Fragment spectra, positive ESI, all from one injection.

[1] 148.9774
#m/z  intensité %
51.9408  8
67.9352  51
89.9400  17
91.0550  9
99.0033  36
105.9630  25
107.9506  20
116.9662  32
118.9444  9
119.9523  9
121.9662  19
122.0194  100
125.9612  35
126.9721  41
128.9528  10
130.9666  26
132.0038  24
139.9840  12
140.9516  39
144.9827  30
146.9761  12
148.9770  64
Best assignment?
Reads as inorganic or metal-containing ion. (p = 0.80). Eluted at 11 s.

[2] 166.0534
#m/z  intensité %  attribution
56.0500  22  C3H6N+
74.0239  100  C2H4NO2+ (C3H8OS lost)
75.0266  25
84.9597  7
94.9296  9
95.0492  14
102.0550  19  C4H8NO2+ (*CCC(N)C(=O)O)
119.0492  17
120.0528  5
123.0442  45
124.0477  14
147.0443  7
149.0267  14  C5H9O3S+ (NH3 lost)
150.0553  5
166.0556  12
Which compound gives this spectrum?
Likely Methionine sulfoxide, C[S+]([O-])CCC(N)C(=O)O (C5H11NO3S, [M+H]+). Likely class: Carboxylic acids and derivatives. (p = 0.76). Eluted at 25 s.
Candidates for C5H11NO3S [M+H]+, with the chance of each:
  Methionine sulfoxide, C[S+]([O-])CCC(N)C(=O)O (0.76)
  not listed (0.24)

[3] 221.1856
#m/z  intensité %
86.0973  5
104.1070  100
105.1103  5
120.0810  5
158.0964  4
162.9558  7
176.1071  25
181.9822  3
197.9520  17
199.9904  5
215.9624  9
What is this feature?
Small ions: 104.1070 C5H14NO+, 86.0973 C5H12N+. Possible markers: 104.1070 (choline). Eluted at 46 s.

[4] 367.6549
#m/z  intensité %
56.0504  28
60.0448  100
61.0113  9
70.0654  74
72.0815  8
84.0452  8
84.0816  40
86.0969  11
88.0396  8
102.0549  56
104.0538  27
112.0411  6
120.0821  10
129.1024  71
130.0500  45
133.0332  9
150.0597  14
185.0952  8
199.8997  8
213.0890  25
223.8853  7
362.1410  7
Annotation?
Small ions: 130.0500 C5H8NO3+, 102.0549 C4H8NO2+, 88.0396 C3H6NO2+, 86.0969 C5H12N+, 84.0816 C5H10N+, 84.0452 C4H6NO+, 72.0815 C4H10N+, 70.0654 C4H8N+, 60.0448 C2H6NO+, 56.0504 C3H6N+. Possible markers: 84.0816 (lysine or pipecolate immonium), 70.0654 (proline immonium). Eluted at 91 s.

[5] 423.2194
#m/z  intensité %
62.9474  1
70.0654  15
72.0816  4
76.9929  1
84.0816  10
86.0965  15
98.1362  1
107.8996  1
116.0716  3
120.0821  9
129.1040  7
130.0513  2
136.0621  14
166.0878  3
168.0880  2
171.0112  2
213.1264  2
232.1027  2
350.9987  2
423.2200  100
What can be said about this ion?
Small ions: 116.0716 C5H10NO2+, 86.0965 C5H12N+, 84.0816 C5H10N+, 72.0816 C4H10N+, 70.0654 C4H8N+. Possible markers: 86.0965 (leucine or isoleucine immonium), 84.0816 (lysine or pipecolate immonium), 70.0654 (proline immonium). Eluted at 114 s.

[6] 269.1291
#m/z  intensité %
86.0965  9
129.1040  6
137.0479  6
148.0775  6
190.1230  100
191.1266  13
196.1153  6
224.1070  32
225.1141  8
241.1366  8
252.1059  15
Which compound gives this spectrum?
Ion formula probably C16H17N2O2+. Eluted at 130 s.

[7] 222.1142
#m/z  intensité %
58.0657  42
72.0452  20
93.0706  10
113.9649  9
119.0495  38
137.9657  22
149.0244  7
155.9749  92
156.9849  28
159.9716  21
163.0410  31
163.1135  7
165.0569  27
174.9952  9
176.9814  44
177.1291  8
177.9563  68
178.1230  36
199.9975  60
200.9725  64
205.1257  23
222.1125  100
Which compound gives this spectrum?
Likely formula C12H15NO3 ([M+H]+, ion C12H16NO3+). Some main peaks are unassigned, so the spectrum may be mixed. Eluted at 158 s.

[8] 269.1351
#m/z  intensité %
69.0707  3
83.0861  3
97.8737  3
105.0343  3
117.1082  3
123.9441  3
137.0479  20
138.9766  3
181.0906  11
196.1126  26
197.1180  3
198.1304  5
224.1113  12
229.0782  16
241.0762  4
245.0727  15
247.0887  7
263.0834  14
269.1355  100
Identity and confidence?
Small ions: 83.0861 C6H11+, 69.0707 C5H9+. Eluted at 169 s.

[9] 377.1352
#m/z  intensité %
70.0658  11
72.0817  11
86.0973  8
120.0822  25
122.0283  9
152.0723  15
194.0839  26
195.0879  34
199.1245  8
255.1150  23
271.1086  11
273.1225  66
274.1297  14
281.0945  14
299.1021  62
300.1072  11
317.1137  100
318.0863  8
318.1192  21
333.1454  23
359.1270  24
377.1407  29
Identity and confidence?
Neutral losses: CO2 to 333.1454, C2H4O2 to 317.1137. Small ions: 86.0973 C5H12N+, 72.0817 C4H10N+, 70.0658 C4H8N+. Eluted at 172 s.

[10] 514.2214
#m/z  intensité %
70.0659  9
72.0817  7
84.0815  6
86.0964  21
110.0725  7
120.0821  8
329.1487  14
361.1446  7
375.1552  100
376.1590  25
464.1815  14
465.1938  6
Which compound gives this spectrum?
Small ions: 86.0964 C5H12N+, 84.0815 C5H10N+, 72.0817 C4H10N+, 70.0659 C4H8N+. Possible markers: 86.0964 (leucine or isoleucine immonium). Eluted at 184 s.

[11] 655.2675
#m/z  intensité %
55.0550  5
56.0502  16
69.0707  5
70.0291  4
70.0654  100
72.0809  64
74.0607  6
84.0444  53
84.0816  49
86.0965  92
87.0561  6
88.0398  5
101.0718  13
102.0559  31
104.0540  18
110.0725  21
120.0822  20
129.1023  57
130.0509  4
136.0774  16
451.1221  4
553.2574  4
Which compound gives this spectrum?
Small ions: 102.0559 C4H8NO2+, 101.0718 C4H9N2O+, 88.0398 C3H6NO2+, 87.0561 C3H7N2O+, 86.0965 C5H12N+, 84.0816 C5H10N+, 84.0444 C4H6NO+, 74.0607 C3H8NO+, 72.0809 C4H10N+, 70.0654 C4H8N+, 69.0707 C5H9+, 56.0502 C3H6N+. Possible markers: 86.0965 (leucine or isoleucine immonium), 84.0816 (lysine or pipecolate immonium), 84.0444 (glutamate or glutamine fragment). Eluted at 187 s.

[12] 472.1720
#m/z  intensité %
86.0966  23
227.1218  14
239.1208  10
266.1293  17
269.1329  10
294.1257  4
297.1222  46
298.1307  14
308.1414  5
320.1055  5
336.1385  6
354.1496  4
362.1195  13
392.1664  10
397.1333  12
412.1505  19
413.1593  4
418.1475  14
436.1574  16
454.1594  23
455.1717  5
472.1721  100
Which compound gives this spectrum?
Neutral losses: C2H4O2 to 412.1505. Small ions: 86.0966 C5H12N+. Possible markers: 86.0966 (leucine or isoleucine immonium). Eluted at 191 s.

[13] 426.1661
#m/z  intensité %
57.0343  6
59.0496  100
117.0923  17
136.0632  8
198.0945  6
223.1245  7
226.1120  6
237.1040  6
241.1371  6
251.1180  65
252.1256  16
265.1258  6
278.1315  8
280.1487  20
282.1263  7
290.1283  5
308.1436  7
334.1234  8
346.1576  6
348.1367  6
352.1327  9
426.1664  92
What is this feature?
Small ions: 59.0496 C3H7O+, 57.0343 C3H5O+. Eluted at 219 s.

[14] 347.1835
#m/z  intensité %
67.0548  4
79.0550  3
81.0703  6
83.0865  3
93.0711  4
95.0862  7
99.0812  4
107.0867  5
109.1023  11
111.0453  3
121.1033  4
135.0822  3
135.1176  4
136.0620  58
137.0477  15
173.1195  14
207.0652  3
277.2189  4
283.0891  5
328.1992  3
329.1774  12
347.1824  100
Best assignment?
Small ions: 135.1176 C10H15+, 111.0453 C6H7O2+, 109.1023 C8H13+, 107.0867 C8H11+, 99.0812 C6H11O+, 95.0862 C7H11+, 83.0865 C6H11+, 81.0703 C6H9+, 79.0550 C6H7+, 67.0548 C5H7+. Eluted at 235 s.

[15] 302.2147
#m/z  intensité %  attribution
67.0546  28  C5H7+
69.0702  28  C5H9+
81.0701  54  C6H9+
83.0858  26  C6H11+
93.0699  24  C7H9+
95.0855  56  C7H11+
97.1012  18  C7H13+
105.0711  17
107.0855  24  C8H11+
109.1013  55  C8H13+
117.0702  16  C9H9+
119.0859  26  C9H11+
121.1013  19  C9H13+
123.1168  21  C9H15+
131.0859  17  C10H11+
133.1031  29
147.1189  17
165.1639  100  C12H21+
166.1673  22
189.1641  77  C14H21+
190.1678  20
207.1745  33  C14H23O+ (C2H9NOS lost)
Annotation?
Ion formula probably C16H32NO2S+. (p = 0.81). Eluted at 268 s.

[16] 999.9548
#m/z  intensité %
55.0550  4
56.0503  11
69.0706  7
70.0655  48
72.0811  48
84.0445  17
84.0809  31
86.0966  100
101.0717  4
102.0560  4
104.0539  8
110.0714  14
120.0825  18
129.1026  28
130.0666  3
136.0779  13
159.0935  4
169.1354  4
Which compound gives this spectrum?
Small ions: 86.0966 C5H12N+, 84.0809 C5H10N+, 84.0445 C4H6NO+, 72.0811 C4H10N+, 70.0655 C4H8N+, 69.0706 C5H9+, 56.0503 C3H6N+. Possible markers: 86.0966 (leucine or isoleucine immonium), 84.0809 (lysine or pipecolate immonium), 84.0445 (glutamate or glutamine fragment). Eluted at 287 s.

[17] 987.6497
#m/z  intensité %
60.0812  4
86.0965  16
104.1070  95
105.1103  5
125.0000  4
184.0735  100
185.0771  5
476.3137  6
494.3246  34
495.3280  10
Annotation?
Small ions: 104.1070 C5H14NO+, 86.0965 C5H12N+. Possible markers: 104.1070 (choline). Eluted at 302 s.

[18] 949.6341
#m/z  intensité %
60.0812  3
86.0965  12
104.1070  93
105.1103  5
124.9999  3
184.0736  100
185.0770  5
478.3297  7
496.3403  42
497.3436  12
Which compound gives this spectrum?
Small ions: 104.1070 C5H14NO+, 86.0965 C5H12N+. Possible markers: 104.1070 (choline). Eluted at 311 s.

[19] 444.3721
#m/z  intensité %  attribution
60.0812  12  C3H10N+
85.0285  100  C4H5O2+
86.0318  5
103.0391  3
144.1021  4
145.0498  8  C6H9O4+
444.3689  46  C25H50NO5+ (precursor)
Identity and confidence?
A weak lead: CAR 18:0;O, C25H49NO5, [M+H]+. (p = 0.61). Eluted at 312 s.

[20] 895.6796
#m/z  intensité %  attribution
60.0812  12  C3H10N+
85.0285  91  C4H5O2+
86.0318  4
104.1070  4  C5H14NO+
184.0735  3
341.2686  7  C20H37O4+
400.3424  100  C23H46NO4+
401.3456  27
Identity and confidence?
A weak lead: CAR 20:4, C27H45NO4, [2M+H]+. Another ion of the same compound would help confirm this. (p = 0.62). Eluted at 313 s.

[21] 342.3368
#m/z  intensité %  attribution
57.0704  4
81.0700  3
86.0965  4  C5H12N+
95.0855  3
184.0736  24
264.2683  11  C18H34N+ (C3H10O2 lost)
283.2627  100  C18H35O2+ (C3H9N lost)
284.2659  25
342.3368  32  C21H44NO2+ (precursor)
Best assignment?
Tentatively hexadecanoylcholine, CCCCCCCCCCCCCCCC(=O)OCC[N+](C)(C)C or a related isomer (C21H44NO2, [M]+). Likely class: Organonitrogen compounds. (p = 0.60). Eluted at 318 s.
Candidates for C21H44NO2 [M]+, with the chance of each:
  hexadecanoylcholine, CCCCCCCCCCCCCCCC(=O)OCC[N+](C)(C)C (0.60)
  not listed (0.40)

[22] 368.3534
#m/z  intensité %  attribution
55.0548  4
67.0546  5  C5H7+
69.0702  8  C5H9+
81.0700  7  C6H9+
83.0857  8  C6H11+
85.0285  5  C4H5O2+
93.0699  3
95.0856  8  C7H11+
97.1013  6  C7H13+
109.1014  4  C8H13+
121.1013  4
309.2781  100  C20H37O2+ (C3H9N lost)
310.2814  26
368.3526  42  C23H46NO2+ (precursor)
Identity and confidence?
A weak lead: FA 18:1 ester of choline, C23H46NO2, [M]+. (p = 0.63). Eluted at 321 s.

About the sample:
Organism or sample type: Mus musculus
Mass spectrometer: Q-Exactive
Preparation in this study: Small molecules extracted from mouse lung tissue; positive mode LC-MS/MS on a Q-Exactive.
Genotype: LDLR knockout
Material: lung tissue
Method: positive mode LC-MS/MS, Q-Exactive
Medium: high-fat diet
Title: Mouse Lung Tissue Extract
